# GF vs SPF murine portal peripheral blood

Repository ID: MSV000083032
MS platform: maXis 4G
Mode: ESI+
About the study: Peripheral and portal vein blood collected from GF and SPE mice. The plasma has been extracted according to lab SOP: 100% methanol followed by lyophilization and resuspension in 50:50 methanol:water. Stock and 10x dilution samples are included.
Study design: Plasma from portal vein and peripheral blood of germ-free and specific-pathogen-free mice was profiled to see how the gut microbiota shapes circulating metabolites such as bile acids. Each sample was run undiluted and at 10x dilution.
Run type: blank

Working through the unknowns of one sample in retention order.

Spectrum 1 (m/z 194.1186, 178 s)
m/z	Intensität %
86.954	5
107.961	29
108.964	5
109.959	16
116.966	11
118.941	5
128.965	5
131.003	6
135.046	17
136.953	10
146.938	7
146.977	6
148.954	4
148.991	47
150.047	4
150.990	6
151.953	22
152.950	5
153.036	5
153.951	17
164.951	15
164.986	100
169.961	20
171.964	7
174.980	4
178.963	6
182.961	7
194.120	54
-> Best ion formula, uncertain: C11H16NO2+. This scan alone may not settle the call. Much of the strong signal is not assigned to this ion.

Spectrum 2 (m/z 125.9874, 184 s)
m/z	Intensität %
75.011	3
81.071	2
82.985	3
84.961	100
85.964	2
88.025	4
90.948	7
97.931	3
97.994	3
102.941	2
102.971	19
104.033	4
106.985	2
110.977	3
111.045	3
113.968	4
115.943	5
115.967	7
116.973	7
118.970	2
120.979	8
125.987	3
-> Reads as inorganic or metal-containing ion. (p = 0.80)

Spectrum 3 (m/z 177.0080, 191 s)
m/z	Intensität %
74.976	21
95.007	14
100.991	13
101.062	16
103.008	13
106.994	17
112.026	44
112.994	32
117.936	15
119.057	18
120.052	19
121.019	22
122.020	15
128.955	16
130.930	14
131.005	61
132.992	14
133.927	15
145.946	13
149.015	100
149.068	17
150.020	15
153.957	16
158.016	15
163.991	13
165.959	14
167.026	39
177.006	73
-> Precursor loses CO to 149.015, CH2O2 to 131.005, C3H9N to 117.936, C2H2O3 to 103.008.

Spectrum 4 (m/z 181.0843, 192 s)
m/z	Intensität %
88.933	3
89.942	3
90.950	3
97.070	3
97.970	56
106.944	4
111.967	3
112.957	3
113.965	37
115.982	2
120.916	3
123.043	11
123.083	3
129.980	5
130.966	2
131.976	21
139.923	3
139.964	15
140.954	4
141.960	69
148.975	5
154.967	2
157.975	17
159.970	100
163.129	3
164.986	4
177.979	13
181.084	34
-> Reads as inorganic or metal-containing ion. (p = 0.80)

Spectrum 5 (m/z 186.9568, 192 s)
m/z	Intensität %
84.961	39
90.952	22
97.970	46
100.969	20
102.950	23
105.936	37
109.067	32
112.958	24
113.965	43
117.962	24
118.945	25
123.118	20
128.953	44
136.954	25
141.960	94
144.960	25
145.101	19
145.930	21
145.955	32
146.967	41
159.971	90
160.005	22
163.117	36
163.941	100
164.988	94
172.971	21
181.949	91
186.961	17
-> Reads as inorganic or metal-containing ion. (p = 0.65)

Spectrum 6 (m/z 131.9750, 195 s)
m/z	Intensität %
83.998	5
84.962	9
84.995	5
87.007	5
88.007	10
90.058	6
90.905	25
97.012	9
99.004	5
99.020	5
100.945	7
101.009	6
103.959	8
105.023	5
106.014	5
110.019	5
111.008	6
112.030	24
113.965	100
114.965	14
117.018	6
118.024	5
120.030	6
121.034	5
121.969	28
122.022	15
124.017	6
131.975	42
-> Best ion formula, uncertain: C3H2NO3S+.

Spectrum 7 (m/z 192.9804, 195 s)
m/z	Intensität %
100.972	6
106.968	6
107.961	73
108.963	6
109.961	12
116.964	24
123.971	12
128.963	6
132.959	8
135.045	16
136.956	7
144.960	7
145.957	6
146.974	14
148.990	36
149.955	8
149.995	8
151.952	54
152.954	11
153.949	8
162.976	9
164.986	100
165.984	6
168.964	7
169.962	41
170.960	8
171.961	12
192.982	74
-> Reads as inorganic or metal-containing ion. (p = 0.80)

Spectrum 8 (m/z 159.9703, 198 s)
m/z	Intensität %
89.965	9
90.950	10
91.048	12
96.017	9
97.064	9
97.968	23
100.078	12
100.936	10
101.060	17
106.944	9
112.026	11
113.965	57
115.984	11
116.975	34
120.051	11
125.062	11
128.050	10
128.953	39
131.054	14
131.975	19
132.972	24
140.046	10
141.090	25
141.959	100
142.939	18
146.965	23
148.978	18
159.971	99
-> Reads as inorganic or metal-containing ion. (p = 0.65)
